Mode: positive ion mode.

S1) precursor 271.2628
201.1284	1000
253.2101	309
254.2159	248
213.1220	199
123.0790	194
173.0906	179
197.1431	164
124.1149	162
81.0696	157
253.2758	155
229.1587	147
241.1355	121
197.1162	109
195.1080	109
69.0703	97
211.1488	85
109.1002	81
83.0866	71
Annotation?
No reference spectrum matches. No confident formula. By mass alone: 69.0703 C5H9+. Retention time: 69 s.

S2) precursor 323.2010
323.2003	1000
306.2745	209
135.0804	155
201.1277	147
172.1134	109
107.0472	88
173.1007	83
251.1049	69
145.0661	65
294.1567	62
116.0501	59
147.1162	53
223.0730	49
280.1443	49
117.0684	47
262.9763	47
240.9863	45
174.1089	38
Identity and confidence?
Ion formula probably C22H27O2+. Retention time: 78 s.

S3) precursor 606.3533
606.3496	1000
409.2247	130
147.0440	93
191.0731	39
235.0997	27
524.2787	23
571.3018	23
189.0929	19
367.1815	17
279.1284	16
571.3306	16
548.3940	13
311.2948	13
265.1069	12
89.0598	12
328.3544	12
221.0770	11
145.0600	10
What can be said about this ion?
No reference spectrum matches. No confident formula. By mass alone: 145.0600 C5H9N2O3+, 89.0598 C4H9O2+. Retention time: 102 s.

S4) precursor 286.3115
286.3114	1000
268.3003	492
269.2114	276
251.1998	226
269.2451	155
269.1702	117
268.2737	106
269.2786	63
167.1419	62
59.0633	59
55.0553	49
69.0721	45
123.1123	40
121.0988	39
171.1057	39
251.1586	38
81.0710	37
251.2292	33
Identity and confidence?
Likely formula C18H39NO ([M+H]+, ion C18H40NO+). Retention time: 136 s.

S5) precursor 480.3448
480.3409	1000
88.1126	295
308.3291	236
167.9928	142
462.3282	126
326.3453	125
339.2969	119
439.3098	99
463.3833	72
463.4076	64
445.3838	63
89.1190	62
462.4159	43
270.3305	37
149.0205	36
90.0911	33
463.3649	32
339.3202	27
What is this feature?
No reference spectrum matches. Candidate ion formulas, none certain: C24H51NO6P+ 0.08. By mass alone: 90.0911 C4H12NO+, 88.1126 C5H14N+. Retention time: 203 s.

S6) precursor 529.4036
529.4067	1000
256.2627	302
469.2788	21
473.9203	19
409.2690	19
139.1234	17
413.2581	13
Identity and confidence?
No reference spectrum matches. Candidate ion formulas, none certain: C29H57N2O4S+ 0.11. By mass alone: 139.1234 C8H15N2+. Retention time: 212 s.

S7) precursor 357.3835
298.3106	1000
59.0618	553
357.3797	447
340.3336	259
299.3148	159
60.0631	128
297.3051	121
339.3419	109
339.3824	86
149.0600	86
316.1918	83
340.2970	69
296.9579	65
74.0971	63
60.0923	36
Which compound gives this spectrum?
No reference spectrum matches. No confident formula. Losses from the precursor: C3H9N to 298.3106. By mass alone: 74.0971 C4H12N+. Retention time: 222 s.

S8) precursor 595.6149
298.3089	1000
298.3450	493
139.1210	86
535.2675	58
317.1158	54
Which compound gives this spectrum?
Possibly a dimer of the ion at 298.3089. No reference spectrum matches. Candidate ion formulas, none certain: C38H79N2O2+ 0.34. Retention time: 223 s.

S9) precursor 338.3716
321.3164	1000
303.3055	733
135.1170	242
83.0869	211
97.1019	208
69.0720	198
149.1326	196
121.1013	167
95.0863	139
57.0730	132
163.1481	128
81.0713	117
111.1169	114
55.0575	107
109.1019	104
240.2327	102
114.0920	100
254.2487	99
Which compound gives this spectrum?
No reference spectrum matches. No confident formula. By mass alone: 135.1170 C10H15+, 121.1013 C9H13+, 114.0920 C6H12NO+, 111.1169 C8H15+, 109.1019 C8H13+, 97.1019 C7H13+, 95.0863 C7H11+. Retention time: 270 s.

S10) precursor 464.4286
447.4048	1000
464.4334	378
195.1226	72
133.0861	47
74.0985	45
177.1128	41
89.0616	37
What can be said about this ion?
Tentatively 2-[2-[2-(2-octadecoxyethoxy)ethoxy]ethoxy]ethanol, CCCCCCCCCCCCCCCCCCOCCOCCOCCOCCO or a related isomer (C26H54O5, [M+NH4]+). Retention time: 277 s.
Chance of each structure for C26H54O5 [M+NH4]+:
  53% 2-[2-[2-(2-octadecoxyethoxy)ethoxy]ethoxy]ethanol, CCCCCCCCCCCCCCCCCCOCCOCCOCCOCCO
  5% 2-[2-(2-methoxy-3-octadecoxypropoxy)ethoxy]ethanol, CCCCCCCCCCCCCCCCCCOCC(COCCOCCO)OC
  42% other
Peak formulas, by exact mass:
  464.4334 precursor
  447.4048 C26H55O5+ loss of NH3
  195.1226 C8H19O5+

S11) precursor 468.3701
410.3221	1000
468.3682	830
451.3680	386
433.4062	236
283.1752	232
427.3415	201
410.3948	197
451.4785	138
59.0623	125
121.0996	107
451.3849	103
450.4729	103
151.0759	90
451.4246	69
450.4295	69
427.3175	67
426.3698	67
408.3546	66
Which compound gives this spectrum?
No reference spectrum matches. No confident formula. By mass alone: 151.0759 C9H11O2+. Retention time: 286 s.

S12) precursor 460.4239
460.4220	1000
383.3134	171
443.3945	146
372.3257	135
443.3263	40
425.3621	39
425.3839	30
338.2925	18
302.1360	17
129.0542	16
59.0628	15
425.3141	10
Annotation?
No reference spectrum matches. No confident formula. Losses from the precursor: NH3 to 443.3945, H2O + NH3 to 425.3839. Retention time: 294 s.

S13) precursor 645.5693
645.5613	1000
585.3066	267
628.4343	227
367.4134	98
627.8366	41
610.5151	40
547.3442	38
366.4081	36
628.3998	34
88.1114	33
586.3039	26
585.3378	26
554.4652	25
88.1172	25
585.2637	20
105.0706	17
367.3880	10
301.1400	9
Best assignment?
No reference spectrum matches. No confident formula. By mass alone: 105.0706 C8H9+, 88.1114 C5H14N+. Retention time: 297 s.

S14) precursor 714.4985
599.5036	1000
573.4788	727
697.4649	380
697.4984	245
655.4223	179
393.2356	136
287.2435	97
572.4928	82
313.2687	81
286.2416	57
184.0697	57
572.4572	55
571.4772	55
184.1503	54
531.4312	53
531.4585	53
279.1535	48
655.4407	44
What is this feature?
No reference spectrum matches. No confident formula. Losses from the precursor: C3H9N to 655.4223, C2H8NO4P to 573.4788. Retention time: 340 s.

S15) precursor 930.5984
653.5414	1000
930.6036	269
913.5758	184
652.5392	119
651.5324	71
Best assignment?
Likely the lipid PI 40:6 (C49H83O13P, [M+NH4]+). The selected precursor is its M+2 isotope peak. Retention time: 351 s.

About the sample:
Organism: Mus musculus
Study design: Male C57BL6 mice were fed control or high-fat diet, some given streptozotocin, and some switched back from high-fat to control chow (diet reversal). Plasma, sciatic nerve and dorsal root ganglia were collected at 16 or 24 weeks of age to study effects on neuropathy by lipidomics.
Sample metadata: material: dorsal root ganglia; treatment: high-fat diet plus streptozotocin; strain: C57BL/6; time: 24 weeks of age
Title: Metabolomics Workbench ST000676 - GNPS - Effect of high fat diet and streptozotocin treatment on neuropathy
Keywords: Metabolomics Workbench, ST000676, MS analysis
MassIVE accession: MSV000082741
